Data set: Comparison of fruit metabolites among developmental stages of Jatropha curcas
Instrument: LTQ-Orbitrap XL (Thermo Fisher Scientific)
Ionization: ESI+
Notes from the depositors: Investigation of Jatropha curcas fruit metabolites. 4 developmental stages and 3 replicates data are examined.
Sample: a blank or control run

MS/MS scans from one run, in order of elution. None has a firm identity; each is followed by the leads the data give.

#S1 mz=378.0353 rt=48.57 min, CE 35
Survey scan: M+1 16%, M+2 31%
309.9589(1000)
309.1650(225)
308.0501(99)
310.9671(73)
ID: Likely inorganic or metal-containing ion. A better scan would help confirm this.

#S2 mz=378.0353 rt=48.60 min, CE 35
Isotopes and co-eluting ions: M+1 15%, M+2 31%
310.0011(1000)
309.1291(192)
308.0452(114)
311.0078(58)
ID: Likely inorganic or metal-containing ion. A better scan would help confirm this.

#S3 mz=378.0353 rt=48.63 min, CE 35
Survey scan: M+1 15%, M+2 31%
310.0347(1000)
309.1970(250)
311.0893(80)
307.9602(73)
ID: Likely inorganic or metal-containing ion. A better scan would help confirm this.

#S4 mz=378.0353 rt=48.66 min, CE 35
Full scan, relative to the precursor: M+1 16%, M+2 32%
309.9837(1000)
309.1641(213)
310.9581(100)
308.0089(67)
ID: Likely inorganic or metal-containing ion.

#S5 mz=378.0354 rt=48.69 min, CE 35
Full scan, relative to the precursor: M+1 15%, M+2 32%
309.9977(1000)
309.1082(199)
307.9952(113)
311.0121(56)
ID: Likely inorganic or metal-containing ion. A better scan would help confirm this.

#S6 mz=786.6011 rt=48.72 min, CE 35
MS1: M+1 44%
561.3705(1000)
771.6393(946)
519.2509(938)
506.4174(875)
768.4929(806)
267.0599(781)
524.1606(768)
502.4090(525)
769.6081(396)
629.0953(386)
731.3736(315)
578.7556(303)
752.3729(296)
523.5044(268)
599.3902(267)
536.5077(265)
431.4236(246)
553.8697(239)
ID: Best ion formula, uncertain: C44H85NO8P+. Some main peaks are unassigned, so the spectrum may be mixed.

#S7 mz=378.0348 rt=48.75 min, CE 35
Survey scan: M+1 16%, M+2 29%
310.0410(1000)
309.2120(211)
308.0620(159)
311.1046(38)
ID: Likely inorganic or metal-containing ion. A better scan would help confirm this.

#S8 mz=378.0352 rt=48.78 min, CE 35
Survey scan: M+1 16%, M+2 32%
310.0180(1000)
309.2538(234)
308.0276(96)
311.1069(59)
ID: Likely inorganic or metal-containing ion. A better scan would help confirm this.
